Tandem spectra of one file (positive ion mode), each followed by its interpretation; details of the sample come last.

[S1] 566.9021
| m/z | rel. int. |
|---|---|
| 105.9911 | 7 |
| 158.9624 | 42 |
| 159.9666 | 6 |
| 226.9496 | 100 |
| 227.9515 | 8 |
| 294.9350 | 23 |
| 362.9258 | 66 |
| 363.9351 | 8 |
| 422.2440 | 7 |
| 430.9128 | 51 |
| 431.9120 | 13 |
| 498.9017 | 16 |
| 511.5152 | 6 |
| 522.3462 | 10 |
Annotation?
Likely inorganic or metal-containing ion. Estimated probability 0.80. It comes off at 12.3 min.

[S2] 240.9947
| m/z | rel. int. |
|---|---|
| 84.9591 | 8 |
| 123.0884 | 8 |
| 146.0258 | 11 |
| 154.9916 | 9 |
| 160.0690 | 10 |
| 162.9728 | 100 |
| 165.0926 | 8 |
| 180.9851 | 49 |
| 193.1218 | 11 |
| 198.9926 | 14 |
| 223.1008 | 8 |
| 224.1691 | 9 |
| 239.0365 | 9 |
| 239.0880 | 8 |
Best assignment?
Likely inorganic or metal-containing ion. This scan alone may not settle the call. Estimated probability 0.76. It comes off at 1.2 min.

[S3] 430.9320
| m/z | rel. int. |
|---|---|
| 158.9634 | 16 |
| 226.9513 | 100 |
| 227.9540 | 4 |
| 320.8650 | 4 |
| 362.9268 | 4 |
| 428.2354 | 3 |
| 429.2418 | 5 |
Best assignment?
Likely inorganic or metal-containing ion. Estimated probability 0.80. It comes off at 11.4 min.

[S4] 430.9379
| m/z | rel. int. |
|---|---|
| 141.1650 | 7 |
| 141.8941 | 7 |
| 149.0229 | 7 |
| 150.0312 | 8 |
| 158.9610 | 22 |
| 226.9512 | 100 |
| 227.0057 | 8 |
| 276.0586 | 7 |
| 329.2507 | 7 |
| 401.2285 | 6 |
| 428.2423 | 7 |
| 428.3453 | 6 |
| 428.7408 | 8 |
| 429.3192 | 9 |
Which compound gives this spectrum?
Likely inorganic or metal-containing ion. This scan alone may not settle the call. Estimated probability 0.67. It comes off at 10.9 min.

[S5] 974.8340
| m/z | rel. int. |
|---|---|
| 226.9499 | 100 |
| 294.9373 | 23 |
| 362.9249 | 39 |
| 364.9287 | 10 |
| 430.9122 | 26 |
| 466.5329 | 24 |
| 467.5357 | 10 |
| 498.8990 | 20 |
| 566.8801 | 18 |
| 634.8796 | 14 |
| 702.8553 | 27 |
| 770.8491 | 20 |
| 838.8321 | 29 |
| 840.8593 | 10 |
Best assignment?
Best ion formula, uncertain: C58H113NNaO8+. Another ion of the same compound would help confirm this. Some main peaks are unassigned, so the spectrum may be mixed. It comes off at 12.4 min.

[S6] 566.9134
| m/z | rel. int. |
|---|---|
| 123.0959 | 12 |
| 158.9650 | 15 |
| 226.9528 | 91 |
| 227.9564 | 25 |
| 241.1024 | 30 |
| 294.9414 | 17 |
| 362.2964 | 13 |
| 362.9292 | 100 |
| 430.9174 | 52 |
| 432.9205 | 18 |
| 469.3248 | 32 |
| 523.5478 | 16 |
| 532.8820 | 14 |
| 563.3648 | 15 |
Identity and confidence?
Likely inorganic or metal-containing ion. This scan alone may not settle the call. Estimated probability 0.78. It comes off at 11.2 min.

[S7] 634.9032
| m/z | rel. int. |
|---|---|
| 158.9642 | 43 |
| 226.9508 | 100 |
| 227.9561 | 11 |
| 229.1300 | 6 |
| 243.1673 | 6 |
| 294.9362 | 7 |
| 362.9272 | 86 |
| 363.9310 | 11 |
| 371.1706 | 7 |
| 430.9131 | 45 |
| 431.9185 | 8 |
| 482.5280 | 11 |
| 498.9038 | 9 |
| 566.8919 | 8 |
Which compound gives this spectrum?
Likely inorganic or metal-containing ion. Estimated probability 0.80. It comes off at 11.3 min.

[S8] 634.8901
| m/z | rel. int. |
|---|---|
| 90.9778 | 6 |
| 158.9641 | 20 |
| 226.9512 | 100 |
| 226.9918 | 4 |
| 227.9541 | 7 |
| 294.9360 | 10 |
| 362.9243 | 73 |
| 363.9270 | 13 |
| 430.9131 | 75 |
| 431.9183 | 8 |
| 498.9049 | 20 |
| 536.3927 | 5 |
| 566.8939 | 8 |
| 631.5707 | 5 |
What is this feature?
Likely inorganic or metal-containing ion. Estimated probability 0.80. It comes off at 12.4 min.

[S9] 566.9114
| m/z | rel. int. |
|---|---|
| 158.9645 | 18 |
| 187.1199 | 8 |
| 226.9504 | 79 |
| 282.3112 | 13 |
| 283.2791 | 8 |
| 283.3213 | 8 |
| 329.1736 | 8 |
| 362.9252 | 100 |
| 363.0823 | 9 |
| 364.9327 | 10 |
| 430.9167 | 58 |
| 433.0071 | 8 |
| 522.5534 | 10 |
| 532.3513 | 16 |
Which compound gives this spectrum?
Likely inorganic or metal-containing ion. This scan alone may not settle the call. Estimated probability 0.77. It comes off at 11.7 min.

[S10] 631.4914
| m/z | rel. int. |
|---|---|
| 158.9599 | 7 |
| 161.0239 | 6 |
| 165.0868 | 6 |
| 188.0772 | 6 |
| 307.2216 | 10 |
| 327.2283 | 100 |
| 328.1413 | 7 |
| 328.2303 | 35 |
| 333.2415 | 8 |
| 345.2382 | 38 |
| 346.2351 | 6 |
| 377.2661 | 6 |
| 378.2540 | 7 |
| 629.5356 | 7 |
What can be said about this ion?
Best ion formula, uncertain: C39H67O6+. Estimated probability 0.53. It comes off at 8.1 min.
Annotated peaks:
  m/z 377.2661 C23H37O4+
  m/z 345.2382 C22H33O3+
  m/z 333.2415 C21H33O3+
  m/z 327.2283 C22H31O2+
  m/z 161.0239 C9H5O3+

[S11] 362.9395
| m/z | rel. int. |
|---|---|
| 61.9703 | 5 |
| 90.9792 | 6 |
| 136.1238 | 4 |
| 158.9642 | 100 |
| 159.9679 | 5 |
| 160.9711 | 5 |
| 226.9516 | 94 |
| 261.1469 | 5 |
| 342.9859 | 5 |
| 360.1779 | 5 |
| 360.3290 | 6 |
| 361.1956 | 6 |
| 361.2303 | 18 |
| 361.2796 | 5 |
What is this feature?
Likely inorganic or metal-containing ion. Estimated probability 0.80. It comes off at 11.9 min.

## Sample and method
Source: Cyanobacteria
Acquired on: maXis
Preparation in this study: Cyanobacterial extracts fractionated in 96-well plates, analyzed by LC-ESI-qToF MS/MS on a maXis instrument.
Method: LC-ESI-qToF MS/MS, maXis
Data set: Cyanobacteria
MassIVE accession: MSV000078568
